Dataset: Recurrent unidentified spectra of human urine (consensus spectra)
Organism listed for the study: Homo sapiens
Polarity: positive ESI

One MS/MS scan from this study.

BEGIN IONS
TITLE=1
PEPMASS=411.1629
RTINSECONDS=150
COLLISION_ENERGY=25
112.051 100 C4H6N3O+
258.109 5 C10H16N3O5+
END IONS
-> Tentative composition C16H23N6O7+.
